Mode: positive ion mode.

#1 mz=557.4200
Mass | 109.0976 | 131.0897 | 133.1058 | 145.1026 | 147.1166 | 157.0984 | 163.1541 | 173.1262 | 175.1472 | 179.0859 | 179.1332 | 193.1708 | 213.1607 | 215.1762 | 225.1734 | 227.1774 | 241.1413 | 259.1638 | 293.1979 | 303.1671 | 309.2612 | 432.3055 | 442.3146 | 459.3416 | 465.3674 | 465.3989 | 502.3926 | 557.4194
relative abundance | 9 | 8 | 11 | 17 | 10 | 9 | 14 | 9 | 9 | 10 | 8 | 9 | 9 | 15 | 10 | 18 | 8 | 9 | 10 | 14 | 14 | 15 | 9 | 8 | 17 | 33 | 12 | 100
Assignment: Tentative composition C35H57O5+. Another ion of the same compound would help confirm this. Retention time: 3.3 min. Collision energy 20.

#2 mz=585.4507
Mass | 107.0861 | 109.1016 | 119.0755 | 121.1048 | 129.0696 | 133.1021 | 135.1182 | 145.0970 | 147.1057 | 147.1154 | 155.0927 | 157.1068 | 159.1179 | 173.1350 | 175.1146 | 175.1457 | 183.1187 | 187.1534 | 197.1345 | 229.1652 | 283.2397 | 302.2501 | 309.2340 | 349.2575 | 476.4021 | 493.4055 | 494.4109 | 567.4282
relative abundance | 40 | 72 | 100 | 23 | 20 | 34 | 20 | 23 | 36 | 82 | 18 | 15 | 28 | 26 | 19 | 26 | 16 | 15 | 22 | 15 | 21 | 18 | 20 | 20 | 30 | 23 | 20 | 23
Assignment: Small ions: 159.1179 C12H15+, 133.1021 C10H13+, 129.0696 C10H9+, 109.1016 C8H13+, 107.0861 C8H11+. Retention time: 3.3 min. Collision energy 20.

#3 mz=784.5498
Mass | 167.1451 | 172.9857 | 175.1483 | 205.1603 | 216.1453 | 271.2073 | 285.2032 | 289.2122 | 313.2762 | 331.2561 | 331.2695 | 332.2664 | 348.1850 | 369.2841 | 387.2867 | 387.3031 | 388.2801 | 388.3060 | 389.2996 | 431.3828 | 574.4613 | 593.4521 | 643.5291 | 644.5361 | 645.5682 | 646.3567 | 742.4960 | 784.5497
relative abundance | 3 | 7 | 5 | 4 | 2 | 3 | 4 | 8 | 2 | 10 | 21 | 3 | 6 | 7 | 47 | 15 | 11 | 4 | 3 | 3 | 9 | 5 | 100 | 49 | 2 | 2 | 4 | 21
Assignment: C43H79NO9P+; most likely C43H78NO9P as [M+H]+. No structure assigned. (p = 0.77). Retention time: 3.3 min. Collision energy 20.
Peak formulas, by exact mass: 172.9857 = C2H6O7P+; 175.1483 = C13H19+; 387.2867 = C25H39O3+; 574.4613 = C32H65NO5P+; 593.4521 = C32H66O7P+; 643.5291 = C41H71O5+; 644.5361 = C37H75NO5P+; 784.5497 = precursor

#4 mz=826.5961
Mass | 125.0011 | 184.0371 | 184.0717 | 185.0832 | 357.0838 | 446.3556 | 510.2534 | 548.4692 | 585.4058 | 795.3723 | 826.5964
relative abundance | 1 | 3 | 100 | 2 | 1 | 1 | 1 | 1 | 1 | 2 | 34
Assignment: Tentative composition C46H85NO9P+. (p = 0.79). Retention time: 3.3 min. Collision energy 20.
Peak formulas, by exact mass: 184.0717 = C9H12O4+•; 826.5964 = precursor

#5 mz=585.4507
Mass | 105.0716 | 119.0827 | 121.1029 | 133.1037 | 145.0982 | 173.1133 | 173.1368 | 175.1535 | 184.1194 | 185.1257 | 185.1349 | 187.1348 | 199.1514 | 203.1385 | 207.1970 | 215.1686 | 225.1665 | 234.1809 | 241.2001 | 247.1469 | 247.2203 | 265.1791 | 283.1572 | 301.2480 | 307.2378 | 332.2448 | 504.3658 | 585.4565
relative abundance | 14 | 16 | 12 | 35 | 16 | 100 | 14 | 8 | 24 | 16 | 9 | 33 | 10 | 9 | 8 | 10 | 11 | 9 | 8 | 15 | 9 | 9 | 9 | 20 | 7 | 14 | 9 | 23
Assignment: Tentative composition C37H61O5+. This spectrum alone may not be enough to confirm it. Some main peaks are unassigned, so the spectrum may be mixed. Retention time: 3.3 min. Collision energy 20.

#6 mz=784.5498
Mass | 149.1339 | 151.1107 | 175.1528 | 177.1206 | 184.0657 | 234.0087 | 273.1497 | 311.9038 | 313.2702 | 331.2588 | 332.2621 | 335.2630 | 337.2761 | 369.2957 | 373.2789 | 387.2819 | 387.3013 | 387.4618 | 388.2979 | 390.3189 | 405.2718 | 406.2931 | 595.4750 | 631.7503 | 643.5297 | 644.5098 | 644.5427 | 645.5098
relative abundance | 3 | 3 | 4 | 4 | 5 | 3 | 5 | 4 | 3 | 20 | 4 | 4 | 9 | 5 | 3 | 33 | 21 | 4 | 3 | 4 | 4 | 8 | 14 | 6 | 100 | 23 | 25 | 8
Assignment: Tentative composition C43H79NO9P+. (p = 0.65). Retention time: 3.3 min. Collision energy 20.
Peak formulas, by exact mass: 273.1497 = C17H21O3+; 387.3013 = C22H44O3P+; 390.3189 = C21H44NO5+; 643.5297 = C41H71O5+; 645.5098 = C40H69O6+

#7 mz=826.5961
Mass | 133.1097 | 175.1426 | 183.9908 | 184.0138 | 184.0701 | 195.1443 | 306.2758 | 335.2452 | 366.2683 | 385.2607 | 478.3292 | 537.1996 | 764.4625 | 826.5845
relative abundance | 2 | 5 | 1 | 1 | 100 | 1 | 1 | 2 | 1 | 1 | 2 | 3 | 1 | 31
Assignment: Tentative composition C46H85NO9P+. Retention time: 3.3 min. Collision energy 20.

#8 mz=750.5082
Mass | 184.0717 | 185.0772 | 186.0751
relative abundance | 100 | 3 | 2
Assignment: Tentative composition C42H73NO8P+. Likely class: Glycerophospholipids. (p = 0.68). Retention time: 3.3 min. Collision energy 20.
Peak formulas, by exact mass: 184.0717 = C9H12O4+•

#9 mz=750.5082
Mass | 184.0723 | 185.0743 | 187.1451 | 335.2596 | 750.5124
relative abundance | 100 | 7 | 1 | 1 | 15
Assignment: Tentative composition C42H73NO8P+. (p = 0.81). Retention time: 3.3 min. Collision energy 20.
Peak formulas, by exact mass: 184.0723 = C5H15NO4P+; 750.5124 = precursor

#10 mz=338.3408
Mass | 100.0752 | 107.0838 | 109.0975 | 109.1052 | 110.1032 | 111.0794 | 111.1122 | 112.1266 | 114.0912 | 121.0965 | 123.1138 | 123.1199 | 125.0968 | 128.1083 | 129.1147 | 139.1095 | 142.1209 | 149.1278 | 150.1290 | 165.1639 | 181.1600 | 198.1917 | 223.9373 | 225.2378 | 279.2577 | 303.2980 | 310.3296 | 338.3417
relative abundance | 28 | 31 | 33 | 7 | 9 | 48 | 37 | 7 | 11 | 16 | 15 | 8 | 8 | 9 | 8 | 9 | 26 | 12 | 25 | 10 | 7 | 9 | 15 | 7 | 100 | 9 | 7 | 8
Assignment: Tentative composition C22H44NO+. Retention time: 3.3 min. Collision energy 20.

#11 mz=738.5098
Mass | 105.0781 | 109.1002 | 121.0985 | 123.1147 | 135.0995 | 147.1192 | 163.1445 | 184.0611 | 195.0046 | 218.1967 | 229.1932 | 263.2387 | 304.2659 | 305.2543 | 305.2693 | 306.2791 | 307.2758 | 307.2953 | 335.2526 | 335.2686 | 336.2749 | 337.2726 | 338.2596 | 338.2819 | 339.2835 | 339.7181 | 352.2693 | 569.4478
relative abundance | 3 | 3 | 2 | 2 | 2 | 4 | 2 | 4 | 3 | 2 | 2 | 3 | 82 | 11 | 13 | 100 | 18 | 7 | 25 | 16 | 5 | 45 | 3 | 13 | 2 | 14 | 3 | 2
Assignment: [M+H]+ of C41H72NO8P; a weak lead is LNAPE 36:5|LNAPE 18:2/N-18:3, CCC=CCC=CCC=CCCCCCCCC(=O)NCCOP(=O)(O)OCC(O)COC(=O)CCCCCCCC=CCC=CCCCCC or something close to it. (p = 0.51). Retention time: 3.3 min. Collision energy 20.
Ranked candidates for C41H72NO8P [M+H]+: LNAPE 36:5|LNAPE 18:2/N-18:3, CCC=CCC=CCC=CCCCCCCCC(=O)NCCOP(=O)(O)OCC(O)COC(=O)CCCCCCCC=CCC=CCCCCC 0.51; none of these 0.49
Peak formulas, by exact mass: 184.0611 = C8H10NO4+; 304.2659 = C20H34NO+; 306.2791 = C20H36NO+; 335.2686 = C18H40O3P+; 337.2726 = C21H37O3+

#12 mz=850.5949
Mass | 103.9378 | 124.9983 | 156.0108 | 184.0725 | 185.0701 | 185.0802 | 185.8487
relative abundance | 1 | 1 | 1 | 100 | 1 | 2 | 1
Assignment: C48H85NO9P+; most likely C48H84NO9P as [M+H]+. No structure assigned. (p = 0.84). Retention time: 3.3 min. Collision energy 20.
Peak formulas, by exact mass: 184.0725 = C5H15NO4P+

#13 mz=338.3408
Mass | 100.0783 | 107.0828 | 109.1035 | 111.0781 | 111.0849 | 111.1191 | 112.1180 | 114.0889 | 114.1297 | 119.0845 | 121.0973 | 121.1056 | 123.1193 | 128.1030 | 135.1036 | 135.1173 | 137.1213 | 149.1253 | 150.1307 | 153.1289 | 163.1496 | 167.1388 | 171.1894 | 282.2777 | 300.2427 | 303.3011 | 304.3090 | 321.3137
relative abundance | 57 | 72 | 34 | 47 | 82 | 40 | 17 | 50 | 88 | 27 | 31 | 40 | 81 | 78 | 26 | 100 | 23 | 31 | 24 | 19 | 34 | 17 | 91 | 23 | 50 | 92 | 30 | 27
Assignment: Tentative composition C22H44NO+. Some main peaks are unassigned, so the spectrum may be mixed. Retention time: 3.3 min. Collision energy 20.

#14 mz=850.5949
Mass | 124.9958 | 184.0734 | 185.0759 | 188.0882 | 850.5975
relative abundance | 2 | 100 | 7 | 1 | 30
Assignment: Likely the lipid PC 40:6;O (C48H84NO9P, [M+H]+). (p = 0.72). Retention time: 3.3 min. Collision energy 20.
Peak formulas, by exact mass: 184.0734 = C5H15NO4P+; 850.5975 = precursor

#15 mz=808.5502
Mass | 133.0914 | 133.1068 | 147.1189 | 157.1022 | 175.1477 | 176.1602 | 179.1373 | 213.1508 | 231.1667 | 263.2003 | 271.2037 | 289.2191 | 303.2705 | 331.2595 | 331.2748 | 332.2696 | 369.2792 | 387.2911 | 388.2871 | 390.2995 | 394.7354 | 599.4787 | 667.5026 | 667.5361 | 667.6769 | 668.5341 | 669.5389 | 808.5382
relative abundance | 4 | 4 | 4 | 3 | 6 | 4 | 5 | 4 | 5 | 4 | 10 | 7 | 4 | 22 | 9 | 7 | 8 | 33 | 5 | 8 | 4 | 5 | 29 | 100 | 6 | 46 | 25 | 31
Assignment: Tentative composition C45H79NO9P+. Retention time: 3.4 min. Collision energy 20.

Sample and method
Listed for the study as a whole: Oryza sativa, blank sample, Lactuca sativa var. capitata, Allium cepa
Mass spectrometer: Waters Xevo G2 Q-Tof
This injection: growth med: soil (promix and vermiculite); tissue: leaf, stem; organism: Valerianella locusta
Title: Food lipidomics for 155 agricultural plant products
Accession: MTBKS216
